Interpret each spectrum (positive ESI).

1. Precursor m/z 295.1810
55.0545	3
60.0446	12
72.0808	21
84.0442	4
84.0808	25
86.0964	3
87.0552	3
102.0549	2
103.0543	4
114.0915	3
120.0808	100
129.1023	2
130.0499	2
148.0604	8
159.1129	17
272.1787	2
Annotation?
Fragments with one fitting formula: 159.1129 C7H15N2O2+, 120.0808 C8H10N+, 84.0808 C5H10N+, 72.0808 C4H10N+, 60.0446 C2H6NO+. Possible markers: 120.0808 (phenylalanine immonium), 84.0808 (lysine or pipecolate immonium). Candidate ion formulas, none certain: C19H23N2O+ (76% of fragment height). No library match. Elutes at 85 s.

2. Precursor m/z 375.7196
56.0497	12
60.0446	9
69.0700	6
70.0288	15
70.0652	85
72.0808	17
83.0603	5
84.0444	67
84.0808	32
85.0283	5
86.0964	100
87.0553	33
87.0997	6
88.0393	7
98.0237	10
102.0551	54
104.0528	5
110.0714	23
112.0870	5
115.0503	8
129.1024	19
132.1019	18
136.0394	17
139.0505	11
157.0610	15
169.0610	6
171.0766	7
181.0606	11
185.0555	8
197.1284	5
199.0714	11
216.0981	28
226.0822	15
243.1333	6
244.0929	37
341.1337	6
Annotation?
Fragments with one fitting formula: 171.0766 C7H11N2O3+, 169.0610 C7H9N2O3+, 157.0610 C6H9N2O3+, 139.0505 C6H7N2O2+, 132.1019 C6H14NO2+, 129.1024 C6H13N2O+, 115.0503 C4H7N2O2+, 112.0870 C5H10N3+, 110.0714 C5H8N3+, 102.0551 C4H8NO2+, 98.0237 C4H4NO2+, 88.0393 C3H6NO2+, 87.0553 C3H7N2O+, 86.0964 C5H12N+, 85.0283 C4H5O2+, 84.0808 C5H10N+, 84.0444 C4H6NO+, 83.0603 C4H7N2+, 72.0808 C4H10N+, 70.0652 C4H8N+, 70.0288 C3H4NO+, 69.0700 C5H9+, 60.0446 C2H6NO+, 56.0497 C3H6N+. Possible markers: 110.0714 (histidine immonium), 86.0964 (leucine or isoleucine immonium), 84.0808 (lysine or pipecolate immonium). No formula scored well. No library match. Elutes at 179 s.

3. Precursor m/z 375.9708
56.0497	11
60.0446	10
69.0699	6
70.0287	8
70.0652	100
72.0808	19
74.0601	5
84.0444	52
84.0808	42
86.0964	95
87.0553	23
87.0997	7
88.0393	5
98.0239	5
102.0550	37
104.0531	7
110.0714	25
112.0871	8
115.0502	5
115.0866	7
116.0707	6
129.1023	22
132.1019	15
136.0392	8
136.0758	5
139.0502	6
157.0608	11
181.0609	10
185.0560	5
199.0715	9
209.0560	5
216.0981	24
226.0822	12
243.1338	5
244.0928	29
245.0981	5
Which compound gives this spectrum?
Fragments with one fitting formula: 157.0608 C6H9N2O3+, 139.0502 C6H7N2O2+, 132.1019 C6H14NO2+, 129.1023 C6H13N2O+, 116.0707 C5H10NO2+, 115.0866 C5H11N2O+, 112.0871 C5H10N3+, 110.0714 C5H8N3+, 102.0550 C4H8NO2+, 87.0553 C3H7N2O+, 86.0964 C5H12N+, 84.0808 C5H10N+, 84.0444 C4H6NO+, 72.0808 C4H10N+, 70.0652 C4H8N+, 70.0287 C3H4NO+, 69.0699 C5H9+, 60.0446 C2H6NO+, 56.0497 C3H6N+. Possible markers: 110.0714 (histidine immonium), 86.0964 (leucine or isoleucine immonium), 84.0808 (lysine or pipecolate immonium). No formula scored well. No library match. Elutes at 179 s.

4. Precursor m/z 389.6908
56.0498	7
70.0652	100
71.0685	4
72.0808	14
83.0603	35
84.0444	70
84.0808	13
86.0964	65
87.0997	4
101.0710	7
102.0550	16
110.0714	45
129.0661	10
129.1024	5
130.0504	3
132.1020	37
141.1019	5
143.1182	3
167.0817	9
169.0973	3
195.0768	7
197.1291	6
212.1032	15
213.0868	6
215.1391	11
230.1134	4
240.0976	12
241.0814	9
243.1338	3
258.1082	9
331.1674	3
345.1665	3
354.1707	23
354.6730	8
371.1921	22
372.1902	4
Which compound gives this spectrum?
Fragments with one fitting formula: 167.0817 C8H11N2O2+, 141.1019 C7H13N2O+, 132.1020 C6H14NO2+, 129.1024 C6H13N2O+, 129.0661 C5H9N2O2+, 110.0714 C5H8N3+, 102.0550 C4H8NO2+, 101.0710 C4H9N2O+, 86.0964 C5H12N+, 84.0808 C5H10N+, 84.0444 C4H6NO+, 83.0603 C4H7N2+, 72.0808 C4H10N+, 70.0652 C4H8N+, 56.0498 C3H6N+. Possible markers: 110.0714 (histidine immonium), 86.0964 (leucine or isoleucine immonium), 84.0444 (glutamate or glutamine fragment). No formula scored well. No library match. Elutes at 179 s.

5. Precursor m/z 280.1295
70.0652	8	C4H8N+
72.0808	7	C4H10N+
84.0808	9	C5H10N+
86.0964	10	C5H12N+
87.0553	15	C3H7N2O+
103.0542	2
115.0502	8	C4H7N2O2+
120.0808	100	C8H10N+
129.1020	5	C6H13N2O+
149.0235	7	C8H5O3+
150.0269	2
166.0864	53	C9H12NO2+
177.1024	4
223.1078	8	C11H15N2O3+ (loss of C2H3NO)
Best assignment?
Likely Gly-Gly-Phe, NCC(=O)NCC(=O)NC(Cc1ccccc1)C(=O)O or a close isomer (C13H17N3O4, [M+H]+). Class: Carboxylic acids and derivatives. Elutes at 184 s.
Chance of each structure for C13H17N3O4 [M+H]+: Gly-Gly-Phe, NCC(=O)NCC(=O)NC(Cc1ccccc1)C(=O)O 73% | other 27%

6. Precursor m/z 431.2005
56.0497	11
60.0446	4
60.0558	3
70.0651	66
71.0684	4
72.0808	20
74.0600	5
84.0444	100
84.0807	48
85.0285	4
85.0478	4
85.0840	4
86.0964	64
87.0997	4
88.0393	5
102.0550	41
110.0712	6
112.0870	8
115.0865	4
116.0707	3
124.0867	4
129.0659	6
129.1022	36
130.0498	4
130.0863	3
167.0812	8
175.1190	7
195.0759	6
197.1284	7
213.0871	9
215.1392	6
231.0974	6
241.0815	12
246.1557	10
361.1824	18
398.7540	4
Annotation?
Fragments with one fitting formula: 167.0812 C8H11N2O2+, 129.1022 C6H13N2O+, 129.0659 C5H9N2O2+, 112.0870 C5H10N3+, 110.0712 C5H8N3+, 102.0550 C4H8NO2+, 88.0393 C3H6NO2+, 86.0964 C5H12N+, 84.0807 C5H10N+, 84.0444 C4H6NO+, 72.0808 C4H10N+, 70.0651 C4H8N+, 56.0497 C3H6N+. Possible markers: 86.0964 (leucine or isoleucine immonium), 84.0807 (lysine or pipecolate immonium), 84.0444 (glutamate or glutamine fragment). No formula scored well. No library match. Elutes at 186 s.

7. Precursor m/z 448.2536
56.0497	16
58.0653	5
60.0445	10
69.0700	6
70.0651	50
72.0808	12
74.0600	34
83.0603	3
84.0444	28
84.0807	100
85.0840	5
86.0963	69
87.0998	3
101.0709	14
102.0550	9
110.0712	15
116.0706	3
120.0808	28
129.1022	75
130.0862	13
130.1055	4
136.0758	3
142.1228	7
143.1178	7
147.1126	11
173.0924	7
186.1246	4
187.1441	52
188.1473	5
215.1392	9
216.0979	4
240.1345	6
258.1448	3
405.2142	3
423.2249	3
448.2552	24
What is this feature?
Fragments with one fitting formula: 173.0924 C7H13N2O3+, 147.1126 C6H15N2O2+, 143.1178 C7H15N2O+, 142.1228 C8H16NO+, 130.0862 C6H12NO2+, 129.1022 C6H13N2O+, 120.0808 C8H10N+, 110.0712 C5H8N3+, 102.0550 C4H8NO2+, 101.0709 C4H9N2O+, 86.0963 C5H12N+, 84.0807 C5H10N+, 84.0444 C4H6NO+, 74.0600 C3H8NO+, 72.0808 C4H10N+, 70.0651 C4H8N+, 69.0700 C5H9+, 60.0445 C2H6NO+, 56.0497 C3H6N+. Possible markers: 120.0808 (phenylalanine immonium), 110.0712 (histidine immonium), 86.0963 (leucine or isoleucine immonium). No formula scored well. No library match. Elutes at 188 s.

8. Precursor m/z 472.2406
56.0496	4	C3H6N+
69.0698	4	C5H9+
70.0651	100	C4H8N+
72.0808	11	C4H10N+
74.0599	3
83.0603	7	C4H7N2+
84.0444	11	C4H6NO+
84.0808	26	C5H10N+
86.0964	57	C5H12N+
93.0446	4
95.0603	4
102.0547	4
110.0713	56	C5H8N3+
111.0745	6
116.0704	4	C5H10NO2+
127.0867	14	C6H11N2O+
129.1023	17	C6H13N2O+
134.0448	3
136.0867	7	C7H10N3+
143.1178	6	C7H15N2O+
155.0815	44	C7H11N2O2+
157.1333	3
171.1126	2
181.1089	12	C8H13N4O+
185.1275	3
205.0816	3
209.1034	19	C9H13N4O2+
210.1067	5
240.1706	3
268.1654	12	C13H22N3O3+
304.1760	4
311.2074	3
322.1864	4
339.2029	9	C16H27N4O4+
454.2304	3
472.2388	39	precursor
Best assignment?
C20H34N5O8+; most likely C20H33N5O8 as [M+H]+. No structure assigned. Class: Polypeptides. A better scan would help confirm this. Elutes at 193 s.

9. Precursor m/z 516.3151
56.0498	4
60.0446	3
60.0557	6
69.0699	3
70.0652	100	C4H8N+
71.0492	3
71.0684	3
72.0808	24	C4H10N+
74.0600	5	C3H8NO+
84.0444	17	C4H6NO+
84.0808	23	C5H10N+
86.0964	48	C5H12N+
102.0550	12	C4H8NO2+
110.0713	13	C5H8N3+
112.0871	19	C5H10N3+
113.0710	5	C5H9N2O+
115.0865	5	C5H11N2O+
116.0710	7	C5H10NO2+
120.0811	3
129.0659	3
129.1024	15	C6H13N2O+
130.0501	3
136.0762	4	C8H10NO+
140.0814	5	C6H10N3O+
156.0772	3
157.1089	3
199.1080	4
215.1388	8	C10H19N2O3+
217.1183	7	C9H17N2O4+
226.1191	3
227.1026	3
241.1295	18	C10H17N4O3+
269.1243	4
330.1298	3
417.2470	3
516.3153	62	precursor
What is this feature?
Ion formula probably C22H42N7O7+. A better scan would help confirm this. Elutes at 197 s.

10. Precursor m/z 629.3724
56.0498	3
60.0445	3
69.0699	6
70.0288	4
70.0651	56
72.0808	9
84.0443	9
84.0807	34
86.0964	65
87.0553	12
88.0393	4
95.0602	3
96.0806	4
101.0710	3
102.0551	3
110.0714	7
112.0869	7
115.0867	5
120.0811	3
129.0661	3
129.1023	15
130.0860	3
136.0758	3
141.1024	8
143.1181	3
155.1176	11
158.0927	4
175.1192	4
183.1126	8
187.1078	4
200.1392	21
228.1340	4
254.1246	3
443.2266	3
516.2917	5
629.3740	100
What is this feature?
Fragments with one fitting formula: 158.0927 C6H12N3O2+, 155.1176 C8H15N2O+, 141.1024 C7H13N2O+, 129.1023 C6H13N2O+, 120.0811 C8H10N+, 115.0867 C5H11N2O+, 112.0869 C5H10N3+, 110.0714 C5H8N3+, 96.0806 C6H10N+, 88.0393 C3H6NO2+, 87.0553 C3H7N2O+, 86.0964 C5H12N+, 84.0807 C5H10N+, 84.0443 C4H6NO+, 72.0808 C4H10N+, 70.0651 C4H8N+, 70.0288 C3H4NO+, 69.0699 C5H9+, 56.0498 C3H6N+. Possible markers: 86.0964 (leucine or isoleucine immonium), 84.0807 (lysine or pipecolate immonium), 70.0651 (proline immonium). Candidate ion formulas, none certain: C34H53N4O5S+ (100% of fragment height). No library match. Elutes at 202 s.

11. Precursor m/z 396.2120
55.0545	3
56.0497	9	C3H6N+
58.0653	5	C3H8N+
60.0446	5	C2H6NO+
70.0651	16	C4H8N+
72.0808	21	C4H10N+
74.0600	22	C3H8NO+
84.0443	11	C4H6NO+
84.0807	28	C5H10N+
85.0841	3
86.0600	3
86.0964	82	C5H12N+
87.0552	2
87.0998	4
90.0550	10	C3H8NO2+
101.0709	23	C4H9N2O+
102.0550	3
110.0710	2
115.0864	3
120.0808	4
126.1282	2
129.1023	18	C6H13N2O+
136.0757	11	C8H10NO+
142.1230	10	C8H16NO+
143.0815	2
143.1181	6	C7H15N2O+
165.0546	3
173.1286	9	C8H17N2O2+
174.1314	2
182.0812	10	C9H12NO3+
187.1441	100	C9H19N2O2+
197.1285	2
215.1391	43	C10H19N2O3+
295.1656	3
Identity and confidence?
C19H30N3O6+; most likely C19H29N3O6 as [M+H]+. No structure assigned. Class: Polypeptides. Elutes at 212 s.
Chance of each structure for C19H29N3O6 [M+H]+: Thr-Leu-Tyr, CC(C)CC(NC(=O)C(N)C(C)O)C(=O)NC(Cc1ccc(O)cc1)C(=O)O 27% | Thr-Ile-Tyr, CCC(C)C(NC(=O)C(N)C(C)O)C(=O)NC(Cc1ccc(O)cc1)C(=O)O 11% | other 62%

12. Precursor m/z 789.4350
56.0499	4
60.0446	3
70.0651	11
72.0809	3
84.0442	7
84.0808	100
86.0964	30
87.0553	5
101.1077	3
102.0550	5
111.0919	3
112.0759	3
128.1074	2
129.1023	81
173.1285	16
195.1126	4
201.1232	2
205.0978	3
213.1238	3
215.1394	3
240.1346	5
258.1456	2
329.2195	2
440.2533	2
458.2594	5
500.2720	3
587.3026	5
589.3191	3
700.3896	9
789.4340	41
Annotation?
Fragments with one fitting formula: 173.1285 C8H17N2O2+, 129.1023 C6H13N2O+, 86.0964 C5H12N+, 84.0808 C5H10N+, 84.0442 C4H6NO+, 70.0651 C4H8N+. Possible markers: 86.0964 (leucine or isoleucine immonium), 84.0808 (lysine or pipecolate immonium). No formula scored well. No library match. Elutes at 212 s.

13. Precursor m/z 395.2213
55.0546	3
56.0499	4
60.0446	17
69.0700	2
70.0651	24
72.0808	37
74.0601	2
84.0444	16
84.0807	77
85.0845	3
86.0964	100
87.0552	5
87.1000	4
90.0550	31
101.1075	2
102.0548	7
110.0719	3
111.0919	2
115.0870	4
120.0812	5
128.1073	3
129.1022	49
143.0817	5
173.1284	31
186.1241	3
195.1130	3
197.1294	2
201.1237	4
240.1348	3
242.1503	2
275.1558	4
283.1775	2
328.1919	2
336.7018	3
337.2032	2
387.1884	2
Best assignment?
Fragments with one fitting formula: 173.1284 C8H17N2O2+, 143.0817 C6H11N2O2+, 129.1022 C6H13N2O+, 102.0548 C4H8NO2+, 90.0550 C3H8NO2+, 87.0552 C3H7N2O+, 86.0964 C5H12N+, 84.0807 C5H10N+, 84.0444 C4H6NO+, 72.0808 C4H10N+, 70.0651 C4H8N+, 60.0446 C2H6NO+. Possible markers: 86.0964 (leucine or isoleucine immonium), 84.0807 (lysine or pipecolate immonium), 84.0444 (glutamate or glutamine fragment). Candidate ion formulas, none certain: C17H35N2O6S+ (95% of fragment height). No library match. Elutes at 212 s.

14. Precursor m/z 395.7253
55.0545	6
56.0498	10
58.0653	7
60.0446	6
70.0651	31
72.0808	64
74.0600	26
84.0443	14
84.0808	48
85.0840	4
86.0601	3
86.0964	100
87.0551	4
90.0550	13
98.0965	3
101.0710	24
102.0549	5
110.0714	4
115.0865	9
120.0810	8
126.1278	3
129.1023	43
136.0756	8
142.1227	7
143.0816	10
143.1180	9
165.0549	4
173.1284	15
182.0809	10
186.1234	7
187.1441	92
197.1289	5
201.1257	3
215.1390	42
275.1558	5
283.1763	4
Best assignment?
Fragments with one fitting formula: 173.1284 C8H17N2O2+, 143.1180 C7H15N2O+, 143.0816 C6H11N2O2+, 142.1227 C8H16NO+, 136.0756 C8H10NO+, 129.1023 C6H13N2O+, 120.0810 C8H10N+, 115.0865 C5H11N2O+, 101.0710 C4H9N2O+, 90.0550 C3H8NO2+, 86.0964 C5H12N+, 84.0808 C5H10N+, 84.0443 C4H6NO+, 74.0600 C3H8NO+, 72.0808 C4H10N+, 70.0651 C4H8N+, 60.0446 C2H6NO+, 58.0653 C3H8N+, 56.0498 C3H6N+, 55.0545 C4H7+. Possible markers: 86.0964 (leucine or isoleucine immonium), 84.0808 (lysine or pipecolate immonium), 70.0651 (proline immonium). No formula scored well. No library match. Elutes at 213 s.

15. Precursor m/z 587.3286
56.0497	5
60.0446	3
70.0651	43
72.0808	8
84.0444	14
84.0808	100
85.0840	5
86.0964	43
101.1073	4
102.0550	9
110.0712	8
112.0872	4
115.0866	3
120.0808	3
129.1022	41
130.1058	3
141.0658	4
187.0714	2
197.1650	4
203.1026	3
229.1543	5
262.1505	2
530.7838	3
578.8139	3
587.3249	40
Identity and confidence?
Fragments with one fitting formula: 129.1022 C6H13N2O+, 110.0712 C5H8N3+, 102.0550 C4H8NO2+, 86.0964 C5H12N+, 84.0808 C5H10N+, 84.0444 C4H6NO+, 72.0808 C4H10N+, 70.0651 C4H8N+. Possible markers: 86.0964 (leucine or isoleucine immonium), 84.0808 (lysine or pipecolate immonium), 70.0651 (proline immonium). Candidate ion formulas, none certain: C27H47N4O10+ (91% of fragment height). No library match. Elutes at 214 s.

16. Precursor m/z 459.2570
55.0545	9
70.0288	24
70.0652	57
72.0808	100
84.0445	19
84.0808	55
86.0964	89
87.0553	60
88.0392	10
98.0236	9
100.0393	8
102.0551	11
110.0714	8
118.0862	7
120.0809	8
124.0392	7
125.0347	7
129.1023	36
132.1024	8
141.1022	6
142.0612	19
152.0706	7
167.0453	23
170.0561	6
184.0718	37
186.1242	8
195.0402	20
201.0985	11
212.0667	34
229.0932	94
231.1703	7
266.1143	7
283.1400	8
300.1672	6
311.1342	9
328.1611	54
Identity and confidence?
Fragments with one fitting formula: 170.0561 C6H8N3O3+, 152.0706 C8H10NO2+, 142.0612 C5H8N3O2+, 141.1022 C7H13N2O+, 132.1024 C6H14NO2+, 129.1023 C6H13N2O+, 125.0347 C5H5N2O2+, 124.0392 C6H6NO2+, 120.0809 C8H10N+, 118.0862 C5H12NO2+, 110.0714 C5H8N3+, 102.0551 C4H8NO2+, 100.0393 C4H6NO2+, 98.0236 C4H4NO2+, 88.0392 C3H6NO2+, 87.0553 C3H7N2O+, 86.0964 C5H12N+, 84.0808 C5H10N+, 84.0445 C4H6NO+, 72.0808 C4H10N+, 70.0652 C4H8N+, 70.0288 C3H4NO+, 55.0545 C4H7+. Possible markers: 84.0808 (lysine or pipecolate immonium), 84.0445 (glutamate or glutamine fragment), 70.0652 (proline immonium). Candidate ion formulas, none certain: C19H35N6O7+ (100% of fragment height). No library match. Elutes at 217 s.

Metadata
Source: Mus musculus
Mass spectrometer: Q Exactive
Material: cecum
Extract: 70% methanol
Title: BAAT knockout mouse metabolome
